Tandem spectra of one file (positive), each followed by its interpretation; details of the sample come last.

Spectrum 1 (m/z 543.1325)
543.1335 100 C21H28NaO15+ precursor
383.0840 1
382.0844 4
381.0795 18 C15H18NaO10+
365.0736 1
364.0720 2
363.0708 5
What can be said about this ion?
Best ion formula, uncertain: C21H28NaO15+. This scan alone may not settle the call. (p = 0.88). Elutes at 15 s.

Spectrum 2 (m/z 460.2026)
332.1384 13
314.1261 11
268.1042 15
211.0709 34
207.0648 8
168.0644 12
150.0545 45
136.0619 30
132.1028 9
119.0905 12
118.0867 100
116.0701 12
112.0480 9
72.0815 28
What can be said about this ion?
By mass alone: 136.0619 C5H6N5+, 118.0867 C5H12NO2+, 116.0701 C5H10NO2+. Possible markers: 136.0619 (protonated adenine). No formula scored well. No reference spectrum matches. Elutes at 21 s.

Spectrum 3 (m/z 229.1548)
229.1548 95 C11H21N2O3+ precursor
170.0801 3
143.0904 5
142.0862 100 C7H12NO2+ (C4H9NO lost)
124.0762 6 C7H10NO+
116.0709 4
114.0910 3
114.0544 11 C5H8NO2+
98.0600 2
96.0802 3
70.0667 11
Best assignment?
[M]+ of C11H21N2O3; best candidate, uncertain: Tmap, CC(C(=O)N1CCCC1C(=O)[O-])[N+](C)(C)C. (p = 0.69). Elutes at 25 s.
Chance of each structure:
  Tmap, CC(C(=O)N1CCCC1C(=O)[O-])[N+](C)(C)C as [M]+, p=69%
  C[N+](C)(C)CCC(=O)N1CCCC1C(=O)O as [M]+ (in silico), p=3%
  none of these, p=28%

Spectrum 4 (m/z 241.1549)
241.1552 100 C12H21N2O3+ precursor
213.1555 2
196.0967 11 C10H14NO3+ (C2H7N lost)
168.1002 2
144.9587 1
136.0748 1 C8H10NO+
128.1072 3 C7H14NO+
114.0540 1
112.0510 11
84.0809 4 C5H10N+
Which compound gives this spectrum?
Best ion formula, uncertain: C12H21N2O3+. (p = 0.65). Elutes at 27 s.

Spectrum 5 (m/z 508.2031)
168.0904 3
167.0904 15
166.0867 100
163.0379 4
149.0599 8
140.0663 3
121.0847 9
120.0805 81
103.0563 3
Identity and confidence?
By mass alone: 166.0867 C9H12NO2+, 120.0805 C8H10N+. Possible markers: 120.0805 (phenylalanine immonium). No formula scored well. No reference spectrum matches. Elutes at 31 s.

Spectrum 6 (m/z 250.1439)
192.0756 8
191.0704 79 C11H11O3+ (C3H9N lost)
148.0465 10
147.0444 100 C9H7O2+
120.0537 5
119.0493 20 C8H7O+
Which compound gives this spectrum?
[M]+ of C14H20NO3; best candidate, uncertain: 4-Coumaroylcholine, C[N+](C)(C)CCOC(=O)C=Cc1ccc(O)cc1. Likely class: Cinnamic acids and derivatives. (p = 0.61). Elutes at 125 s.
Chance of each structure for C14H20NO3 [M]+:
  4-Coumaroylcholine, C[N+](C)(C)CCOC(=O)C=Cc1ccc(O)cc1, p=61%
  none of these, p=39%

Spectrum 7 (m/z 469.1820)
433.1561 8
415.1516 9 C21H23N2O7+ (3 H2O lost)
397.1434 8
326.1505 9
325.1390 38 C15H21N2O6+
308.1302 10
307.1298 50 C15H19N2O5+
304.0559 12
289.1161 12 C12H19NO7+•
192.0844 15
191.0811 100 C10H11N2O2+
175.0866 8 C10H11N2O+
164.0430 7
163.0391 81 C9H7O3+
Which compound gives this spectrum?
Best ion formula, uncertain: C21H29N2O10+. This scan alone may not settle the call. (p = 0.83). Elutes at 228 s.

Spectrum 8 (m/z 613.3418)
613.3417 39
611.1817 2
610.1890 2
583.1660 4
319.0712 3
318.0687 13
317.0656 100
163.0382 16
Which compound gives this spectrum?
Best ion formula, uncertain: C26H54NaO14+. This ion alone may not settle the call. Elutes at 235 s.

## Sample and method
Source given for the study: food metagenome
MS platform: maXis
Preparation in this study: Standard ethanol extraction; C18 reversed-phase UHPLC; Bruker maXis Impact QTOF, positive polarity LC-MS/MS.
Sample: extract: ethanol; method: C18 RP-UHPLC, positive mode, maXis Impact
Title: GFOP - Food - Plate11 grain nut
